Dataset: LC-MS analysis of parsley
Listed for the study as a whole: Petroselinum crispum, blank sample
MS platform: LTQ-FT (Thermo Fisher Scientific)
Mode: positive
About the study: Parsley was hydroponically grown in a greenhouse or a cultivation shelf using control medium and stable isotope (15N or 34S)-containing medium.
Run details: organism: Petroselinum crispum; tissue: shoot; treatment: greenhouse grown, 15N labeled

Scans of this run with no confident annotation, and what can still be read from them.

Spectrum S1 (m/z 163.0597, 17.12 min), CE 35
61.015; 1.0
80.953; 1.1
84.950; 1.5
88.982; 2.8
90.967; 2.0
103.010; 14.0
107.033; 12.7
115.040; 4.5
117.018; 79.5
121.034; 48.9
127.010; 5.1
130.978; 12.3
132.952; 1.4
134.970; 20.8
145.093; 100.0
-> Ion formula probably C6H11O5+. This ion alone may not settle the call. Much of the strong signal is not assigned to this ion.

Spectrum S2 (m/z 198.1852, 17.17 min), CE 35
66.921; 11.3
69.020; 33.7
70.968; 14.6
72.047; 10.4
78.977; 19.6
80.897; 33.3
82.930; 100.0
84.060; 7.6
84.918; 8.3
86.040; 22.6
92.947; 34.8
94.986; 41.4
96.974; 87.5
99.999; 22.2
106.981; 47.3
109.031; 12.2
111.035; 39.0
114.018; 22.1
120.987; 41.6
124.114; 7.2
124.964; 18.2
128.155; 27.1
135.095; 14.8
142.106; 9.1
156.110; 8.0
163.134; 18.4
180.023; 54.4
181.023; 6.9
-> Ion formula probably C12H24NO+. Much of the strong signal is not assigned to this ion. The spectrum may be mixed.

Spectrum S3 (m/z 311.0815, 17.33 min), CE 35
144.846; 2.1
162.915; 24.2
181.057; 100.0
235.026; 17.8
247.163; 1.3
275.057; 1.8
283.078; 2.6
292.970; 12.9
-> Ion formula probably C12H15N4O4S+. This scan alone may not settle the call.

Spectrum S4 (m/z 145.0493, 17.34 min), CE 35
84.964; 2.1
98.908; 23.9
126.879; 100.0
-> Ion formula probably C6H9O4+. Much of the strong signal is not assigned to this ion. The spectrum may be mixed.

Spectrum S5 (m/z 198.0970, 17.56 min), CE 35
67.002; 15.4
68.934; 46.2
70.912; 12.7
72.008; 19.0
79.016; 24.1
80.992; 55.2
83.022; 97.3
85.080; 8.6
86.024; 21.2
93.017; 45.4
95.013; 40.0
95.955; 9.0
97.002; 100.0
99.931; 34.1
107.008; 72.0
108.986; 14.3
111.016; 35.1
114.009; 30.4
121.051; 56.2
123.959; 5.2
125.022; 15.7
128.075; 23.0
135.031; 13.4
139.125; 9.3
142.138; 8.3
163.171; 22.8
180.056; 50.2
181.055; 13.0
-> No confident match or formula. The spectrum may be mixed.

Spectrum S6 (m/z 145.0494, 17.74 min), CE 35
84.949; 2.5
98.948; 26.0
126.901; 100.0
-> Ion formula probably C6H9O4+. Much of the strong signal is not assigned to this ion.

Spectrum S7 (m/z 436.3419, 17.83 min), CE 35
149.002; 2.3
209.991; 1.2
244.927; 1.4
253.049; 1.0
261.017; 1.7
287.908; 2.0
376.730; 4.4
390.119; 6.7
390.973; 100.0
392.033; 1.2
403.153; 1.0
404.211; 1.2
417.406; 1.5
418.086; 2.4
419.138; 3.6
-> Ion formula probably C26H46NO4+. Much of the strong signal is not assigned to this ion.

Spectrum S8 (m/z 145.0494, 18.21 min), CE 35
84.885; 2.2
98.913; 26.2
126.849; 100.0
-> Ion formula probably C6H9O4+. Much of the strong signal is not assigned to this ion.

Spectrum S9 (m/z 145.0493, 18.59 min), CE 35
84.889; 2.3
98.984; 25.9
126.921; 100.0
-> Ion formula probably C6H9O4+. This ion alone may not settle the call. Much of the strong signal is not assigned to this ion.

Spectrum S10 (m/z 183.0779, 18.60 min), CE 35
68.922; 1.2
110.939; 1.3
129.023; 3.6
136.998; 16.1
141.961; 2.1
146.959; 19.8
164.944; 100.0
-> Ion formula probably C6H16O4P+. Much of the strong signal is not assigned to this ion. The spectrum may be mixed.

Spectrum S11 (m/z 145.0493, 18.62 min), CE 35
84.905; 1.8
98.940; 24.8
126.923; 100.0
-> Ion formula probably C6H9O4+. This ion alone may not settle the call. Much of the strong signal is not assigned to this ion.

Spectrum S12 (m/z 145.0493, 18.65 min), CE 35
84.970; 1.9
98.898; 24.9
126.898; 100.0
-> Ion formula probably C6H9O4+. This ion alone may not settle the call. Much of the strong signal is not assigned to this ion. The spectrum may be mixed.

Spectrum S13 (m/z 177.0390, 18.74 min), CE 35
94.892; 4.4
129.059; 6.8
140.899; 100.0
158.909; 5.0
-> Ion formula probably C6H9O6+. This ion alone may not settle the call. Much of the strong signal is not assigned to this ion.

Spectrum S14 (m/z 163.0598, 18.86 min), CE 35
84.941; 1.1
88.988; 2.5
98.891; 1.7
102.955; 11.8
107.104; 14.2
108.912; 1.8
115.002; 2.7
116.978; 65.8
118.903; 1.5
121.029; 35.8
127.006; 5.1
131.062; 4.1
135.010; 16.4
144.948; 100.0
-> Ion formula probably C6H11O5+. This scan alone may not settle the call. Much of the strong signal is not assigned to this ion.

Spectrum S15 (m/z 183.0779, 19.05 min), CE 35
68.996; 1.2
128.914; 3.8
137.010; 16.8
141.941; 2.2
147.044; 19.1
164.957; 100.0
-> Ion formula probably C6H16O4P+. Much of the strong signal is not assigned to this ion. The spectrum may be mixed.

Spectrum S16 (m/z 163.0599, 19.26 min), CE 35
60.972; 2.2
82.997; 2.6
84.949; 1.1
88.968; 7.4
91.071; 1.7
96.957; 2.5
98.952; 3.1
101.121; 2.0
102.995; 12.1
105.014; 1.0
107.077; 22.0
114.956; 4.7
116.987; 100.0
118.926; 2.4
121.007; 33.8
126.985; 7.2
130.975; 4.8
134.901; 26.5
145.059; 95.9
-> Ion formula probably C6H11O5+. This scan alone may not settle the call. Much of the strong signal is not assigned to this ion.

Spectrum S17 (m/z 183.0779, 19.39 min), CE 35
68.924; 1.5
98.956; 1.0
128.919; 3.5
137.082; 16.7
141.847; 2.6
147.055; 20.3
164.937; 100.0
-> Ion formula probably C6H16O4P+. Much of the strong signal is not assigned to this ion. The spectrum may be mixed.

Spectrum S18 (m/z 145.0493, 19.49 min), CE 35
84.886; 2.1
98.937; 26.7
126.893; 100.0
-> Ion formula probably C6H9O4+. Much of the strong signal is not assigned to this ion.

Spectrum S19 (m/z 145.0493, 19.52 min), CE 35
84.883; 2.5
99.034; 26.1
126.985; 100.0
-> Ion formula probably C6H9O4+. Much of the strong signal is not assigned to this ion.
